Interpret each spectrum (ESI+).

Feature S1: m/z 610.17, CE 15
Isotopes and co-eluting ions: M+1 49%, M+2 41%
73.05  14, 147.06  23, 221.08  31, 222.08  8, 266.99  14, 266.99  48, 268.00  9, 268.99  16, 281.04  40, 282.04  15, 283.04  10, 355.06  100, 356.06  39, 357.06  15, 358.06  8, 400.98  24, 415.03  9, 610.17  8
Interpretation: Likely siloxane background ion. A better scan would help confirm this. Retention time: 1295 s.

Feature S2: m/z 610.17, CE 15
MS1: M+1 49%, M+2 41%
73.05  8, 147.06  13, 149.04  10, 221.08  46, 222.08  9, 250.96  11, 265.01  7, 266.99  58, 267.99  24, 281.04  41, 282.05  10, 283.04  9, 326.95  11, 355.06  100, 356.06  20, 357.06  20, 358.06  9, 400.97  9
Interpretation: Likely siloxane background ion. A better scan would help confirm this. Retention time: 1296 s.

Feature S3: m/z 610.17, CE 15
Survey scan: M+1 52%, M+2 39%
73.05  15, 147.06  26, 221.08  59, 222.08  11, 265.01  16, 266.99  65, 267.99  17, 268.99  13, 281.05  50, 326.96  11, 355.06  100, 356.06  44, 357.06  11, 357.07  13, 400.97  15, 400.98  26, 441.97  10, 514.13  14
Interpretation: Likely siloxane background ion. A better scan would help confirm this. Retention time: 1306 s.

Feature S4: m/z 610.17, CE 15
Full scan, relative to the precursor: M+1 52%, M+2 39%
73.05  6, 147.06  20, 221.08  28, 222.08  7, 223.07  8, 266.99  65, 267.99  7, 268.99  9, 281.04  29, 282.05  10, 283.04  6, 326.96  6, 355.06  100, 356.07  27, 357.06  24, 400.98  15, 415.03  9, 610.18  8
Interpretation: Likely siloxane background ion. A better scan would help confirm this. Retention time: 1306 s.

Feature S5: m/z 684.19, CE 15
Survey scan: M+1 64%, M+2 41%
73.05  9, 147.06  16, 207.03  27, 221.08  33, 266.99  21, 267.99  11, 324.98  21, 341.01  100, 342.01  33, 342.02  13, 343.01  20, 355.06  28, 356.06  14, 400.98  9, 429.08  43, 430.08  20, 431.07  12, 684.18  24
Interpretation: Likely siloxane background ion. A better scan would help confirm this. Retention time: 1313 s.

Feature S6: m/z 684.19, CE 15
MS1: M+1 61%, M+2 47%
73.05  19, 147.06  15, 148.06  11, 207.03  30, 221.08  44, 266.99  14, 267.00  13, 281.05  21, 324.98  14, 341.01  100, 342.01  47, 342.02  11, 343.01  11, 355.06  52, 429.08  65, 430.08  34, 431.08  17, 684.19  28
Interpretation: Likely siloxane background ion. A better scan would help confirm this. Retention time: 1323 s.

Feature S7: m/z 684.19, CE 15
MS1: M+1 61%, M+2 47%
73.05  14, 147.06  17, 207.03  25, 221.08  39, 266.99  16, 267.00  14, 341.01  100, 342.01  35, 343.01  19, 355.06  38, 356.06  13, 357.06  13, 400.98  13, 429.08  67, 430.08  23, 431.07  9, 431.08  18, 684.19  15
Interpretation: Likely siloxane background ion. A better scan would help confirm this. Retention time: 1324 s.

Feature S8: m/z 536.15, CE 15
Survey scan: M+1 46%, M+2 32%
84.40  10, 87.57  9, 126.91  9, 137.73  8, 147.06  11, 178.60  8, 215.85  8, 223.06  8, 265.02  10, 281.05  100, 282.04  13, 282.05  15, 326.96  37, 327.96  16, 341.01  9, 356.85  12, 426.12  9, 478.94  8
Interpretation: Tentative composition C20H30N3O12S+. This spectrum alone may not be enough to confirm it. Retention time: 1352 s.

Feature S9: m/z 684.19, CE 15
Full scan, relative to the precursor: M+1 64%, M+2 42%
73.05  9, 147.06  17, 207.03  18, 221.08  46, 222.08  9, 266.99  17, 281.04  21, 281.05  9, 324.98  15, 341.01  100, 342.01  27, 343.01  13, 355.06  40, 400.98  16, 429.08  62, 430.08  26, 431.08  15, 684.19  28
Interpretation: Likely siloxane background ion. A better scan would help confirm this. Retention time: 1354 s.

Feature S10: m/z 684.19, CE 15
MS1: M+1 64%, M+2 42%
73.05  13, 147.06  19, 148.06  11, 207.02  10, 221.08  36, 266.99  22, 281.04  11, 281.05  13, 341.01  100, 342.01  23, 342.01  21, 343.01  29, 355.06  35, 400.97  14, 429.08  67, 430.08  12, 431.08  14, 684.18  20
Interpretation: Likely siloxane background ion. A better scan would help confirm this. Retention time: 1355 s.

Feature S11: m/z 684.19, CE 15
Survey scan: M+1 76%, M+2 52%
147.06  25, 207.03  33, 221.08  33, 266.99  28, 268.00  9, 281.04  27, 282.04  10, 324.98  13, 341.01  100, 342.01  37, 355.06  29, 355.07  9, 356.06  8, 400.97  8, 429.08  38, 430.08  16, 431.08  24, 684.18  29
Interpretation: Likely siloxane background ion. A better scan would help confirm this. Retention time: 1365 s.

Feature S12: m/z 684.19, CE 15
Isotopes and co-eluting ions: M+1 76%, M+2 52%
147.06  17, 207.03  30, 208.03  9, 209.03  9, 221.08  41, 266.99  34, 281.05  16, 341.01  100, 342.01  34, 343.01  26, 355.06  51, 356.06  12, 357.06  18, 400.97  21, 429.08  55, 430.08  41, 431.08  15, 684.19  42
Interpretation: Likely siloxane background ion. A better scan would help confirm this. Retention time: 1366 s.

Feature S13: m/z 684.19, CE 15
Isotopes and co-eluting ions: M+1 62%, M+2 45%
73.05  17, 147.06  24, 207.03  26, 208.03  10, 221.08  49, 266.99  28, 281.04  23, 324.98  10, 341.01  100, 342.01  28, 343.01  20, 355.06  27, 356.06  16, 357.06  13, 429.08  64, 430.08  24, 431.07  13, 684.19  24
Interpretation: Likely siloxane background ion. A better scan would help confirm this. Retention time: 1375 s.

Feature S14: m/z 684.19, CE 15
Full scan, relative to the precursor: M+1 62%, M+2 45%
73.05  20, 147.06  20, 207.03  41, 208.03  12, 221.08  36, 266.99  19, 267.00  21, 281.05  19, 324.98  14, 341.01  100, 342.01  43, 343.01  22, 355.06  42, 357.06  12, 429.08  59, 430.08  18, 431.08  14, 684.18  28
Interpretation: Likely siloxane background ion. A better scan would help confirm this. Retention time: 1375 s.

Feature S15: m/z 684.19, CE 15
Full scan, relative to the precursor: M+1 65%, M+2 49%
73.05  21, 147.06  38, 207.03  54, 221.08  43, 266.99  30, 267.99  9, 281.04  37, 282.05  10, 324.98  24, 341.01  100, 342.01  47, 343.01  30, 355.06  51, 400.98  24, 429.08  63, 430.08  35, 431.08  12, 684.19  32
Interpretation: Likely siloxane background ion. A better scan would help confirm this. Retention time: 1385 s.

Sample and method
Mass spectrometer: Waters SYNAPT G2-S
